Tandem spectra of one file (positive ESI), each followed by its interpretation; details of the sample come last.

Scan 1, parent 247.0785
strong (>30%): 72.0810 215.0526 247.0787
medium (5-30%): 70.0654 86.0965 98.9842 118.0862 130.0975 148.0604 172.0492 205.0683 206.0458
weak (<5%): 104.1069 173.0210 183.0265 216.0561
Precursor loses CH4O to 215.0526, C2H2O to 205.0683. By mass alone: 72.0810 C4H10N+, 70.0654 C4H8N+. It comes off at 0.3 min.

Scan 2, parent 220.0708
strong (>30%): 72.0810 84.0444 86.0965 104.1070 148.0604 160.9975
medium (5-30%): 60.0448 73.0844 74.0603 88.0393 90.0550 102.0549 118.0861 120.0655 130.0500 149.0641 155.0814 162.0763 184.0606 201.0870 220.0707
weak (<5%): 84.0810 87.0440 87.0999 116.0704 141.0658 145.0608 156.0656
Tentative composition C6H16NNaO4P+. This scan alone may not settle the call. It comes off at 0.3 min.
Peak assignments: m/z 60.0448 C2H6NO+; m/z 72.0810 C4H10N+; m/z 74.0603 C3H8NO+; m/z 84.0444 C4H6NO+; m/z 84.0810 C5H10N+; m/z 86.0965 C5H12N+; m/z 104.1070 C5H14NO+; m/z 160.9975 C3H7NaO4P+ (loss of C3H9N); m/z 220.0707 precursor
Structure candidates for C6H16NO4P [M+Na]+, most likely first: 2-[hydroxy(methoxy)phosphoryl]oxyethyl-trimethylazanium, COP(=O)([O-])OCC[N+](C)(C)C: 0.30; [(2S)-2-hydroxy-3-phosphonopropyl]-trimethylazanium, C[N+](C)(C)CC(O)CP(=O)([O-])O: 0.03; other: 0.67

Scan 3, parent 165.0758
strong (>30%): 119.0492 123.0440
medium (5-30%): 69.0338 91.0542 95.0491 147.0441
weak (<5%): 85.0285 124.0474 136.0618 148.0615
Likely formula C6H12O5 ([M+H]+, ion C6H13O5+). Some main peaks are unassigned, so the spectrum may be mixed. It comes off at 0.4 min.

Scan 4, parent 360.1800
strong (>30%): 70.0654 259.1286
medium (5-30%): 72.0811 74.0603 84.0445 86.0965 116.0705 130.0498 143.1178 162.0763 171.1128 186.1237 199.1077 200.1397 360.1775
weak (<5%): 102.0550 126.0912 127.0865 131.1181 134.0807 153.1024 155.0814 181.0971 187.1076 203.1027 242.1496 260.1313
Tentative composition C20H26NO5+. It comes off at 0.5 min.
Peak assignments: m/z 70.0654 C4H8N+; m/z 72.0811 C4H10N+; m/z 74.0603 C3H8NO+; m/z 84.0445 C4H6NO+; m/z 86.0965 C5H12N+; m/z 116.0705 C5H10NO2+; m/z 130.0498 C5H8NO3+; m/z 162.0763 C6H12NO4+; m/z 360.1775 precursor

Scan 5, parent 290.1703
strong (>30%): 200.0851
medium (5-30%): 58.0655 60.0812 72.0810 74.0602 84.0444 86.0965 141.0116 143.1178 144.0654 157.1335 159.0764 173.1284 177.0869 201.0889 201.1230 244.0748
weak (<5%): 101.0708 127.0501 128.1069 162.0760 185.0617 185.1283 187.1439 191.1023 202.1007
Likely formula C12H23N3O5 ([M+H]+, ion C12H24N3O5+). Some main peaks are unassigned, so the spectrum may be mixed. It comes off at 0.4 min.

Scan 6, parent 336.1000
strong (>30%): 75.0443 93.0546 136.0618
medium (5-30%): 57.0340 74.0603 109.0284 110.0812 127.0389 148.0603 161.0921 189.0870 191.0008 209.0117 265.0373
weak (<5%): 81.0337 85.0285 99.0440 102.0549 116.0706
By mass alone: 109.0284 C6H5O2+, 93.0546 C3H9O3+, 75.0443 C3H7O2+, 74.0603 C3H8NO+, 57.0340 C3H5O+. It comes off at 0.3 min.

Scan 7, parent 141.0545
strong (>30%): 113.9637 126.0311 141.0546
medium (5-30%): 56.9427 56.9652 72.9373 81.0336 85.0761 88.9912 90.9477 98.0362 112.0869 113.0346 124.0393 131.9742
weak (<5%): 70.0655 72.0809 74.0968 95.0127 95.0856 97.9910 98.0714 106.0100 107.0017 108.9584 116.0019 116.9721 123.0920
Likely formula C7H8O3 ([M+H]+, ion C7H9O3+). It comes off at 0.5 min.

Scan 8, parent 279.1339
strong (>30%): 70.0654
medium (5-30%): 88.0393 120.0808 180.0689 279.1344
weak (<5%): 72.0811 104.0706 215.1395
Likely prolyltyrosine, O=C(O)C(Cc1ccc(O)cc1)NC(=O)C1CCCN1 or a close isomer (C14H18N2O4, [M+H]+). Likely class: Carboxylic acids and derivatives. It comes off at 0.5 min.
Peak assignments: m/z 70.0654 C4H8N+; m/z 88.0393 C3H6NO2+; m/z 104.0706 C4H10NO2+; m/z 120.0808 C8H10N+; m/z 279.1344 precursor
Structure candidates for C14H18N2O4 [M+H]+, most likely first: prolyltyrosine, O=C(O)C(Cc1ccc(O)cc1)NC(=O)C1CCCN1: 0.76; other: 0.24

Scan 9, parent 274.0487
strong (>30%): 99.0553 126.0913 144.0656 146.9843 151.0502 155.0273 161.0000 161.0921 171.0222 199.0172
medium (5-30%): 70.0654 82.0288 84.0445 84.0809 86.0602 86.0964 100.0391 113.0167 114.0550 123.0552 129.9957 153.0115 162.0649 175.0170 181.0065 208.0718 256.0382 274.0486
Tentative composition C9H12N3O5S+. It comes off at 0.5 min.
Peak assignments: m/z 70.0654 C4H8N+; m/z 82.0288 C4H4NO+; m/z 84.0445 C4H6NO+; m/z 84.0809 C5H10N+; m/z 86.0602 C4H8NO+; m/z 99.0553 C4H7N2O+; m/z 100.0391 C4H6NO2+; m/z 113.0167 C4H5N2S+; m/z 114.0550 C5H8NO2+; m/z 123.0552 C6H7N2O+; m/z 126.0913 C7H12NO+; m/z 129.9957 C4H4NO2S+; m/z 144.0656 C6H10NO3+; m/z 151.0502 C7H7N2O2+; m/z 153.0115 C6H5N2OS+; m/z 155.0273 C6H7N2OS+; m/z 171.0222 C6H7N2O2S+; m/z 175.0170 C5H7N2O3S+ (loss of C4H5NO2); m/z 181.0065 C7H5N2O2S+ (loss of C2H7NO3); m/z 199.0172 C7H7N2O3S+ (loss of C2H5NO2); m/z 208.0718 C9H10N3O3+ (loss of H2O2S); m/z 256.0382 C9H10N3O4S+ (loss of H2O); m/z 274.0486 precursor

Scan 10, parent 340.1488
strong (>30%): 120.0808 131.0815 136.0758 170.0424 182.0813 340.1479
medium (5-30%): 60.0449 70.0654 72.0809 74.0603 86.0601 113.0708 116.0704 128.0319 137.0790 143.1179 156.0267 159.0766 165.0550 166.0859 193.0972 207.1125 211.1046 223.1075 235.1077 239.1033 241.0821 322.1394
By mass alone: 159.0766 C6H11N2O3+, 143.1179 C7H15N2O+, 136.0758 C8H10NO+, 131.0815 C5H11N2O2+, 120.0808 C8H10N+, 116.0704 C5H10NO2+, 113.0708 C5H9N2O+, 86.0601 C4H8NO+, 74.0603 C3H8NO+, 72.0809 C4H10N+, 70.0654 C4H8N+, 60.0449 C2H6NO+. Often a marker: 136.0758 (tyrosine immonium), 120.0808 (phenylalanine immonium), 70.0654 (proline immonium); isomers are possible. Candidate ion formulas, none certain: C15H22N3O6+ (85% of fragment height). It comes off at 0.5 min.

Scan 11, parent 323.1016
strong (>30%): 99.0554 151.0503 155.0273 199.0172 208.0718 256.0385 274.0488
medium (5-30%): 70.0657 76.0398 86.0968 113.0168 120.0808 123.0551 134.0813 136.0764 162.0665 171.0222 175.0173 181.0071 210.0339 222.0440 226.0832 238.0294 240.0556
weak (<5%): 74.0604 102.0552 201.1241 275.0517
By mass alone: 136.0764 C8H10NO+, 134.0813 C5H12NO3+, 120.0808 C8H10N+, 99.0554 C4H7N2O+, 86.0968 C5H12N+, 76.0398 C2H6NO2+, 70.0657 C4H8N+. Often a marker: 120.0808 (phenylalanine immonium); isomers are possible. Candidate ion formulas, none certain: C10H19N4O6S+ (100% of fragment height). It comes off at 0.5 min.

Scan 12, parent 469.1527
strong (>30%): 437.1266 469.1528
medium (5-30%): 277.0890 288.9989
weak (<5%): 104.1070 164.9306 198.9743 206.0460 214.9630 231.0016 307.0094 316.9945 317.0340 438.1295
Precursor loses CH4O to 437.1266. By mass alone: 104.1070 C5H14NO+. It comes off at 0.3 min.

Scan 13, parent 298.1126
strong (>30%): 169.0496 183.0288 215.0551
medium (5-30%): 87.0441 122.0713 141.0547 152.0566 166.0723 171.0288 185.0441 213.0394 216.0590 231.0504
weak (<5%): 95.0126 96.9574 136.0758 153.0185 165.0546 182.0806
Tentative composition C11H16N5O5+. This scan alone may not settle the call. It comes off at 0.4 min.
Peak assignments: m/z 87.0441 C4H7O2+; m/z 122.0713 C6H8N3+; m/z 136.0758 C8H10NO+; m/z 141.0547 C7H9O3+; m/z 152.0566 C5H6N5O+; m/z 166.0723 C6H8N5O+; m/z 169.0496 C8H9O4+; m/z 171.0288 C7H7O5+; m/z 183.0288 C8H7O5+; m/z 185.0441 C8H9O5+; m/z 231.0504 C10H7N4O3+ (loss of CH9NO2)

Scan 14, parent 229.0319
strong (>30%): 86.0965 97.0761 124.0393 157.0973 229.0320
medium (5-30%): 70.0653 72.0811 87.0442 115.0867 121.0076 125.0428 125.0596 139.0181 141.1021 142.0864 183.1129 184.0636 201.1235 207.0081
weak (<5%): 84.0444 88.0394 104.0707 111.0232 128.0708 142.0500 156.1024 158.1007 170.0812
By mass alone: 124.0393 C6H6NO2+, 87.0442 C4H7O2+. It comes off at 0.5 min.

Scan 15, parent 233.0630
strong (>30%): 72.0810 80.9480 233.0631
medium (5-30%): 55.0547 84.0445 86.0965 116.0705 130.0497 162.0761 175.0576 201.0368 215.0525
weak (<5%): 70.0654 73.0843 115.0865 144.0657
Precursor loses CH4O to 201.0368. By mass alone: 130.0497 C5H8NO3+, 84.0445 C4H6NO+, 55.0547 C4H7+. It comes off at 0.3 min.

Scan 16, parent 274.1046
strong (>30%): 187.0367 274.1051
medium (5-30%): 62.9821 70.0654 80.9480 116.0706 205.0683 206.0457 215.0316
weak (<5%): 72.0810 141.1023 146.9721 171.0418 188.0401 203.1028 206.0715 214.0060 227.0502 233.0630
Tentative composition C13H17NNaO4+. It comes off at 0.3 min.
Peak assignments: m/z 70.0654 C4H8N+; m/z 72.0810 C4H10N+; m/z 116.0706 C5H10NO2+; m/z 171.0418 C9H8NaO2+; m/z 187.0367 C9H8NaO3+ (loss of C4H9NO); m/z 215.0316 C10H8NaO4+ (loss of C3H9N); m/z 274.1051 precursor

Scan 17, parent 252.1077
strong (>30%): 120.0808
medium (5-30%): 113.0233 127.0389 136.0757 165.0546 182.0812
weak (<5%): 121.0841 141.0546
Tentatively Deoxyadenosine, Nc1ncnc2c1ncn2C1CC(O)C(CO)O1 or a related isomer (C10H13N5O3, [M+H]+). This scan alone may not settle the call. It comes off at 0.4 min.
Peak assignments: m/z 113.0233 C5H5O3+; m/z 120.0808 C8H10N+; m/z 127.0389 C6H7O3+; m/z 136.0757 C8H10NO+
Structure candidates for C10H13N5O3 [M+H]+, most likely first: Deoxyadenosine, Nc1ncnc2c1ncn2C1CC(O)C(CO)O1: 0.43; 5'-deoxyadenosine, CC1OC(n2cnc3c(N)ncnc32)C(O)C1O: 0.03; cordycepin, Nc1ncnc2c1ncn2C1OC(CO)CC1O: 0.03; other: 0.51

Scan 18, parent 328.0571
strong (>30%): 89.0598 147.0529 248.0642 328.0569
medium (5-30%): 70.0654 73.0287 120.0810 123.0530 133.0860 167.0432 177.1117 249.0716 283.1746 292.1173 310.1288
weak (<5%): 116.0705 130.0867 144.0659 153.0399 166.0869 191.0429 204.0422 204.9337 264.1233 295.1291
By mass alone: 120.0810 C8H10N+, 89.0598 C4H9O2+, 73.0287 C3H5O2+, 70.0654 C4H8N+. Often a marker: 89.0598 (polyethylene glycol unit); isomers are possible. It comes off at 0.5 min.

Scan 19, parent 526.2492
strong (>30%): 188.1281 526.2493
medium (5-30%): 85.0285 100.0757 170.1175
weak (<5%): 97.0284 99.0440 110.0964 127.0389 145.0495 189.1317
Tentative composition C22H40NO13+. It comes off at 0.4 min.
Peak assignments: m/z 85.0285 C4H5O2+; m/z 97.0284 C5H5O2+; m/z 99.0440 C5H7O2+; m/z 100.0757 C5H10NO+; m/z 170.1175 C9H16NO2+; m/z 188.1281 C9H18NO3+; m/z 526.2493 precursor

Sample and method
Source given for the study: environmental samples
Instrument: Q Exactive
Preparation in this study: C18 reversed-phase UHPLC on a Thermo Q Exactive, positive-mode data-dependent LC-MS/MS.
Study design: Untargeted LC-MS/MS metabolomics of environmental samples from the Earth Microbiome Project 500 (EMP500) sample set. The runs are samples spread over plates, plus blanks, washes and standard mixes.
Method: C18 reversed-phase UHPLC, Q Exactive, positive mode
Data set: EMP 500 Metabolomics
Repository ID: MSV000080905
